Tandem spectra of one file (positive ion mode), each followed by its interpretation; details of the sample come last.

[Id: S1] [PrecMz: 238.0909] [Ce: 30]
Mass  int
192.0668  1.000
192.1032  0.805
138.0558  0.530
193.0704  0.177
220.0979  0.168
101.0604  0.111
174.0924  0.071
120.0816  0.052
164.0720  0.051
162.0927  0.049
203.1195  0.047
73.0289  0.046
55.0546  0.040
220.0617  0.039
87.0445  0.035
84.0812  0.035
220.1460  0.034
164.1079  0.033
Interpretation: Ion formula probably C11H13N2O4+. The selected precursor is its M+1 isotope peak. Confidence 0.74.

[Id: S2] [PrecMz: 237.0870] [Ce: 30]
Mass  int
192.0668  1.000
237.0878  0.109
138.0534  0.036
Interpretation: Losses from the precursor: CH3NO to 192.0668. Ion formula probably C11H13N2O4+. This scan alone may not settle the call. Confidence 0.74.

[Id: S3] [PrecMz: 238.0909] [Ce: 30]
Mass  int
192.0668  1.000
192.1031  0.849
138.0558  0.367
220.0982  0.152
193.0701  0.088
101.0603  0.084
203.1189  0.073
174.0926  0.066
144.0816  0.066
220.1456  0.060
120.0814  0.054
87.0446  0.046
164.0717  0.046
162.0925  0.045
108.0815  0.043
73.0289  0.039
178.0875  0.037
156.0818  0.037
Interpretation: Ion formula probably C11H13N2O4+. The selected precursor is its M+1 isotope peak. Confidence 0.75.

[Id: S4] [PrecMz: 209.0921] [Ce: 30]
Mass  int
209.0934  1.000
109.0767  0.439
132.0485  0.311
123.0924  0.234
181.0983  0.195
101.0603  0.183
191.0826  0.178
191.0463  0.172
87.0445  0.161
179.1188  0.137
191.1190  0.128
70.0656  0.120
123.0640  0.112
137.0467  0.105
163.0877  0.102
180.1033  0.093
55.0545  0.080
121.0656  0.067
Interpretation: Losses from the precursor: H2O to 191.0826, CO to 181.0983, CH2O2 to 163.0877, C3H2O3 to 123.0924. Likely formula C10H12N2O3 ([M+H]+, ion C10H13N2O3+). Confidence 0.83.

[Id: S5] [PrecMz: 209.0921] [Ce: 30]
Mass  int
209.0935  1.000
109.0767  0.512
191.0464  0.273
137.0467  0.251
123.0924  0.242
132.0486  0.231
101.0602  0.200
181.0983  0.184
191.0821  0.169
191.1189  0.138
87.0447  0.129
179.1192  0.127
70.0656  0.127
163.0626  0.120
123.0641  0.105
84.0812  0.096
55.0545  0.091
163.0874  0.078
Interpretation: Losses from the precursor: H2O to 191.0821, CO to 181.0983, CH2O2 to 163.0874, C3H2O3 to 123.0924. Likely formula C10H12N2O3 ([M+H]+, ion C10H13N2O3+). Confidence 0.79.

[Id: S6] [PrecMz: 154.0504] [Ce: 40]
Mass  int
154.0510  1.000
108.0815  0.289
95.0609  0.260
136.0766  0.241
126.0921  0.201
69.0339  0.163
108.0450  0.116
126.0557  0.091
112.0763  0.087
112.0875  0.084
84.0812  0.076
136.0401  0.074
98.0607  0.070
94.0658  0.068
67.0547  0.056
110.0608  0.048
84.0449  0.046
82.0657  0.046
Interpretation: Losses from the precursor: H2O to 136.0401, CO to 126.0557, CO2 to 110.0608, CH2O2 to 108.0450. Likely formula C7H7NO3 ([M+H]+, ion C7H8NO3+).

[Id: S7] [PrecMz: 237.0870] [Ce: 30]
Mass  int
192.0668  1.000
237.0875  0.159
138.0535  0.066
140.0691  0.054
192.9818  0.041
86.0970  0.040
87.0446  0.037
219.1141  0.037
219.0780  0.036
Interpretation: Losses from the precursor: CH3NO to 192.0668. Ion formula probably C11H13N2O4+. This scan alone may not settle the call. Confidence 0.67.

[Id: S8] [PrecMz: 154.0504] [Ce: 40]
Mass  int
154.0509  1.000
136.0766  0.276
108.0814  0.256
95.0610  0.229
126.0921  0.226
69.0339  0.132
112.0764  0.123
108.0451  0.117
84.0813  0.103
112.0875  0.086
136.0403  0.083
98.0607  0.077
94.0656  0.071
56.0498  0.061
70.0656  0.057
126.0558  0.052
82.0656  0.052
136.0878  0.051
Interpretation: Losses from the precursor: H2O to 136.0403, CO to 126.0558, CH2O2 to 108.0451. Likely formula C7H7NO3 ([M+H]+, ion C7H8NO3+).

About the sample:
Mass spectrometer: Thermo Orbitrap Exploris 480
Extract: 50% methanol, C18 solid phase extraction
Material: feces
Clinical group: healthy control
Sample metadata: chromatography: Reversed phase; CORTECS UPLC T3 (50 x 2.1mm, 1.6um); sample source: Fecal sample; condition: Control
Data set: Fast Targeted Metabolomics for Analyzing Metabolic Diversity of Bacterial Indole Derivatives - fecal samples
